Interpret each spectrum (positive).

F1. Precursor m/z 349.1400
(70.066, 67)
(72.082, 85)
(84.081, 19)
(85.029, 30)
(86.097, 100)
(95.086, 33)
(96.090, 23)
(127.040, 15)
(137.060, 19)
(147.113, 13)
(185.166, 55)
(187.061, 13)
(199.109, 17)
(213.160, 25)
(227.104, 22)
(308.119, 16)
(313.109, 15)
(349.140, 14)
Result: Best ion formula, uncertain: C17H21N2O6+. Retention 8.2 min.

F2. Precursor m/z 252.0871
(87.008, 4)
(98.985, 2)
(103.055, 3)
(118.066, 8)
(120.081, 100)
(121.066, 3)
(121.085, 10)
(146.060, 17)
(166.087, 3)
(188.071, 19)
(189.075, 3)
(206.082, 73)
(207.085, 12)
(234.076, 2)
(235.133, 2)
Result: Losses from the precursor: CH2O2 to 206.082, CH2O2 + H2O to 188.071. [M+H]+ of C12H13NO5, probably n-carboxyacetyl-d-phenylalanine, O=C(O)CC(=O)NC(Cc1ccccc1)C(=O)O. Retention 8.0 min.
Structure candidates for C12H13NO5 [M+H]+, most likely first: n-carboxyacetyl-d-phenylalanine, O=C(O)CC(=O)NC(Cc1ccccc1)C(=O)O (0.74) | not listed (0.26)

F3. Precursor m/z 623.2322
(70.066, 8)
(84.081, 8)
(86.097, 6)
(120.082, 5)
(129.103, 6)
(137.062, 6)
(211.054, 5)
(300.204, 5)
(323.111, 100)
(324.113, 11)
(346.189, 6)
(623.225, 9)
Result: Low-mass fragments fit 129.103 C6H13N2O+, 84.081 C5H10N+, 70.066 C4H8N+. Retention 8.2 min.

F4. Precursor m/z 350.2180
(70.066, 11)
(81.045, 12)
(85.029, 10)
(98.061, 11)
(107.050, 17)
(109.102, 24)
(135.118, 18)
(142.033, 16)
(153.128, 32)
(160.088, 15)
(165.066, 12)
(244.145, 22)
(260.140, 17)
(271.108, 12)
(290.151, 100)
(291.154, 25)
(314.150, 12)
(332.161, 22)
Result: Best ion formula, uncertain: C16H32NO7+. This ion alone may not settle the call. Some main peaks are unassigned, so the spectrum may be mixed. Retention 8.4 min.

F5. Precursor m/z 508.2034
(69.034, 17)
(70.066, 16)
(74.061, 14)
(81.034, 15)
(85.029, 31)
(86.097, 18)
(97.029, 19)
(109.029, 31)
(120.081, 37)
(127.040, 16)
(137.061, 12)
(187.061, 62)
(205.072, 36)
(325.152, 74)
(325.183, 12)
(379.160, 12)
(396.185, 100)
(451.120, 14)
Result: Best ion formula, uncertain: C21H34NO13+. Retention 8.6 min.

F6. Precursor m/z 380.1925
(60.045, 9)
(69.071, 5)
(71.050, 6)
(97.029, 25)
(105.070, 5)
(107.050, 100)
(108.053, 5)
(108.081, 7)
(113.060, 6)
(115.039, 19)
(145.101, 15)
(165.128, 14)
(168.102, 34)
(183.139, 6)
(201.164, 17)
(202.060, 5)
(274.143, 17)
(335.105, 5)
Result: Low-mass fragments fit 165.128 C11H17O+, 115.039 C5H7O3+, 113.060 C6H9O2+, 108.081 C7H10N+, 107.050 C7H7O+, 97.029 C5H5O2+, 71.050 C4H7O+, 60.045 C2H6NO+. Retention 8.0 min.

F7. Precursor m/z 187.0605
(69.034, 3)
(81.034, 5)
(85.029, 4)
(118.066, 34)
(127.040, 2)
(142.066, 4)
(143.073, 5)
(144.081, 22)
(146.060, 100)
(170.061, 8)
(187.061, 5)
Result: The ion is C8H11O5+. A better scan would help confirm this. Some main peaks are unassigned, so the spectrum may be mixed. Retention 8.1 min.

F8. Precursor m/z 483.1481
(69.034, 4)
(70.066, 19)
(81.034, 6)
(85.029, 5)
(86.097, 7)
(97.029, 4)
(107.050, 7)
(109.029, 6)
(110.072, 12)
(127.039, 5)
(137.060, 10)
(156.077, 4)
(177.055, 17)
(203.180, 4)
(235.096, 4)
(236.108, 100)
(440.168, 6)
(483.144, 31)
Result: Low-mass fragments fit 137.060 C8H9O2+, 110.072 C5H8N3+, 109.029 C6H5O2+, 107.050 C7H7O+, 86.097 C5H12N+, 85.029 C4H5O2+, 81.034 C5H5O+, 70.066 C4H8N+. Possible markers: 70.066 (proline immonium). Retention 8.1 min.

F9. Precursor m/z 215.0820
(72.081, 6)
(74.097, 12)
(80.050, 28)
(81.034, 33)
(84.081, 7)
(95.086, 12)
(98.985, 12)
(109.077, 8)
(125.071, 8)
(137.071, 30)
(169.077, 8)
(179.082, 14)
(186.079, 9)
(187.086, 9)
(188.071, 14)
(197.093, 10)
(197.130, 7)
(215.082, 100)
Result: Losses from the precursor: HCN to 188.071, CH2O2 to 169.077. The ion is C12H11N2O2+. Retention 8.6 min.

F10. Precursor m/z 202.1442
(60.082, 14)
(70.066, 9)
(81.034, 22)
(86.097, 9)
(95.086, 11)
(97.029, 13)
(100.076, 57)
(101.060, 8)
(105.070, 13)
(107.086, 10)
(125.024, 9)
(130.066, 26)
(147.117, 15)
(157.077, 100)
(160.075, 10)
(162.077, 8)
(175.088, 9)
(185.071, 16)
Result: Best ion formula, uncertain: C10H20NO3+. Retention 8.0 min.

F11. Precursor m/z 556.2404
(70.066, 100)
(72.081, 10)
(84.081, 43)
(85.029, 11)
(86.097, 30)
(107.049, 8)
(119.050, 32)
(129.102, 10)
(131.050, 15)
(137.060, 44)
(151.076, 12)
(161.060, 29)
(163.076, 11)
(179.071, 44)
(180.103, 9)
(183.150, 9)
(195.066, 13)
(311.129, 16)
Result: Best ion formula, uncertain: C26H38NO12+. A better scan would help confirm this. Retention 7.9 min.

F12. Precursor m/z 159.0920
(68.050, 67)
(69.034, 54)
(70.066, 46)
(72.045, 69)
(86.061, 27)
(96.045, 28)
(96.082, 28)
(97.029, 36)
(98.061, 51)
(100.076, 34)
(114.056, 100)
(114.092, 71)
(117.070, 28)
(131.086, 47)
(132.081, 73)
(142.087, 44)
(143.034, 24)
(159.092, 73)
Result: Losses from the precursor: HCN to 132.081. The ion is C10H11N2+. A better scan would help confirm this. Some main peaks are unassigned, so the spectrum may be mixed. Retention 8.1 min.

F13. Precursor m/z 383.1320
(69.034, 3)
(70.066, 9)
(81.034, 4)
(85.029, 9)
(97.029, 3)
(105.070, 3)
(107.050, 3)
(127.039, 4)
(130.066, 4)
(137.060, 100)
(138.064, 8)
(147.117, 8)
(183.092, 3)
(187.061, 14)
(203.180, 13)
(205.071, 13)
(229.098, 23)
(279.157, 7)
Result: C16H24NaO9+; most likely C16H24O9 as [M+Na]+. No structure assigned. Retention 8.4 min.

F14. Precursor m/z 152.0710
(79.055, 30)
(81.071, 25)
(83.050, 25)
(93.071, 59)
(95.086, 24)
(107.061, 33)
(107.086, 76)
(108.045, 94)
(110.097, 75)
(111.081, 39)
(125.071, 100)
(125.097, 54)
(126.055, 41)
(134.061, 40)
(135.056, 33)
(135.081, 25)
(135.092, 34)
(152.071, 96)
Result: Losses from the precursor: H2O to 134.061. The ion is C8H10NO2+. Retention 7.9 min.

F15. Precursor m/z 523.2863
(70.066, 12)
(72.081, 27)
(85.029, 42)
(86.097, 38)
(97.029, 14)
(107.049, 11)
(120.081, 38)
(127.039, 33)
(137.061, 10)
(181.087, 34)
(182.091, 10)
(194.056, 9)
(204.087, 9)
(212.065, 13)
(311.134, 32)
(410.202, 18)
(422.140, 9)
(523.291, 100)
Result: Low-mass fragments fit 127.039 C6H7O3+, 120.081 C8H10N+, 107.049 C7H7O+, 97.029 C5H5O2+, 86.097 C5H12N+, 85.029 C4H5O2+, 72.081 C4H10N+, 70.066 C4H8N+. Possible markers: 120.081 (phenylalanine immonium), 86.097 (leucine or isoleucine immonium), 70.066 (proline immonium). Ranked ion formulas (unconfirmed): C23H43N2O11+ (81% of fragment height). Retention 8.2 min.

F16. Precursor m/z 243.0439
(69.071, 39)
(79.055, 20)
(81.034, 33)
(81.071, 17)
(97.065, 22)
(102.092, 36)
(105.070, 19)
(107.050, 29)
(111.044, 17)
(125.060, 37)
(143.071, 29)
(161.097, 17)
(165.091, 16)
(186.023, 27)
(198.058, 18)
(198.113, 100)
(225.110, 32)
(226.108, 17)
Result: Low-mass fragments fit 143.071 C7H11O3+, 125.060 C7H9O2+, 111.044 C6H7O2+, 107.050 C7H7O+, 105.070 C8H9+, 97.065 C6H9O+, 81.034 C5H5O+, 79.055 C6H7+. Retention 7.9 min.

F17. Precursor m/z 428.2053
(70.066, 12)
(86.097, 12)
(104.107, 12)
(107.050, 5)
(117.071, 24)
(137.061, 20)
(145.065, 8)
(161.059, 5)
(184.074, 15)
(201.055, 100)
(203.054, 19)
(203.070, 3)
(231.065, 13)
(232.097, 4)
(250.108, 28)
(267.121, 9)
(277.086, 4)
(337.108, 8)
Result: Likely the lipid LPC 9:1;O2 (C17H34NO9P, [M+H]+). A better scan would help confirm this. Retention 8.1 min.

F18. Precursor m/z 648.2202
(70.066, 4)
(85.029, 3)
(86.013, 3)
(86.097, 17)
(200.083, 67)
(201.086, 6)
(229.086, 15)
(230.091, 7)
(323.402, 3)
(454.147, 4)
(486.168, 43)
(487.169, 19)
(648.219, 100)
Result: Losses from the precursor: C6H10O5 to 486.168. Low-mass fragments fit 86.097 C5H12N+, 70.066 C4H8N+. Possible markers: 86.097 (leucine or isoleucine immonium). Ranked ion formulas (unconfirmed): C33H34N3O11+ (86% of fragment height). Retention 8.2 min.

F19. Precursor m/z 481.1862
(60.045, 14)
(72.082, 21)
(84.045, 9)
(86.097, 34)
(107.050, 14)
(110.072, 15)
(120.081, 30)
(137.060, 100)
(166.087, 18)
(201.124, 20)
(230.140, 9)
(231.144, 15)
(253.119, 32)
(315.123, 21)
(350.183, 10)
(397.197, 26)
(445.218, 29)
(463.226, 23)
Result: Low-mass fragments fit 166.087 C9H12NO2+, 120.081 C8H10N+, 110.072 C5H8N3+, 107.050 C7H7O+, 86.097 C5H12N+, 84.045 C4H6NO+, 72.082 C4H10N+. Possible markers: 120.081 (phenylalanine immonium), 110.072 (histidine immonium), 86.097 (leucine or isoleucine immonium). Retention 8.2 min.

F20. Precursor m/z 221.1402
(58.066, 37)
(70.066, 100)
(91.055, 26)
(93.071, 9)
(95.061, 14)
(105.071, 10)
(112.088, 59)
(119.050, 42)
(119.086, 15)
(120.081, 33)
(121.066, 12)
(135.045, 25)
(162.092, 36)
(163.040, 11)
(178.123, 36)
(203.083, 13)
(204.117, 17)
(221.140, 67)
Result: Best ion formula, uncertain: C11H17N4O+. Retention 8.2 min.

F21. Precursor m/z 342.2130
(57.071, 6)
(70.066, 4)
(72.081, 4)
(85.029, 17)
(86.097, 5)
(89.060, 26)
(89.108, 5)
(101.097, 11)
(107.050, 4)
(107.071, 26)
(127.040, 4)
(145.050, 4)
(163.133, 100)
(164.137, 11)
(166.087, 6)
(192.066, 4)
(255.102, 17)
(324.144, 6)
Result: Likely CCCCOCCOCCOC1OC(CO)C(O)C(O)C1O or a close isomer (C14H28O8, [M+NH4]+). Retention 8.2 min.
Structure candidates for C14H28O8 [M+NH4]+, most likely first: CCCCOCCOCCOC1OC(CO)C(O)C(O)C1O (0.71) | not listed (0.29)

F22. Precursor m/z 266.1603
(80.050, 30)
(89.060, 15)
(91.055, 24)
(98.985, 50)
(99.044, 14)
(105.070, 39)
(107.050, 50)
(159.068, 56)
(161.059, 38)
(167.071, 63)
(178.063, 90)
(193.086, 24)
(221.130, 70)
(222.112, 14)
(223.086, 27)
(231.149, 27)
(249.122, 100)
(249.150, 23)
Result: Best ion formula, uncertain: C11H24NO6+. Retention 8.3 min.

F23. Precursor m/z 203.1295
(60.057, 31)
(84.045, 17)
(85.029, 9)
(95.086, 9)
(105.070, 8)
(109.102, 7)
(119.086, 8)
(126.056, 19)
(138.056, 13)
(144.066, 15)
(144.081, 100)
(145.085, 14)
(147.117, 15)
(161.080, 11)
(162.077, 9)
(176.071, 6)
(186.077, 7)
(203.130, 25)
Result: C11H15N4+; most likely C11H14N4 as [M+H]+. No structure assigned. Retention 7.8 min.
Structure candidates for C11H14N4 [M+H]+, most likely first: 2-[2-(1H-indol-3-yl)ethyl]guanidine, NC(N)=NCCc1c[nH]c2ccccc12 (0.13) | not listed (0.87)

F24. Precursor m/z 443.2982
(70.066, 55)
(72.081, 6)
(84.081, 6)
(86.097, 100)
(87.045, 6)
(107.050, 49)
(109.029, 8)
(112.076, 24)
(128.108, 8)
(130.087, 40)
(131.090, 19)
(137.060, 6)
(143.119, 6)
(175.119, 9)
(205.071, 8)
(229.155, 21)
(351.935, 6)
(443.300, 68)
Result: C20H39N6O5+; most likely C20H38N6O5 as [M+H]+. No structure assigned. A better scan would help confirm this. Retention 8.3 min.
Structure candidates for C20H38N6O5 [M+H]+, most likely first: Leupeptin acid, CC(=O)NC(CC(C)C)C(=O)NC(CC(C)C)C(=O)NC(CCCN=C(N)N)C(=O)O (0.30) | not listed (0.70)

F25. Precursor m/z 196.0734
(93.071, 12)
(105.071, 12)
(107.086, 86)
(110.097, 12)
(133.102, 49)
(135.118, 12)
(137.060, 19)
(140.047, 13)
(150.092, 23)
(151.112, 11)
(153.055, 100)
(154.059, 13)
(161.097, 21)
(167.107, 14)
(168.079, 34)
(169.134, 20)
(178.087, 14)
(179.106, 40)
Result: Losses from the precursor: CO to 168.079. Low-mass fragments fit 153.055 C8H9O3+, 105.071 C8H9+, 93.071 C7H9+. Retention 8.2 min.

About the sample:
Organism: Cyrtopodium glutiniferum
MS platform: Q Exactive Plus
Preparation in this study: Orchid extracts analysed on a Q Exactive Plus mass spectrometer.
Study: Cyrtopodium glutiniferum Atlantic Forest
MassIVE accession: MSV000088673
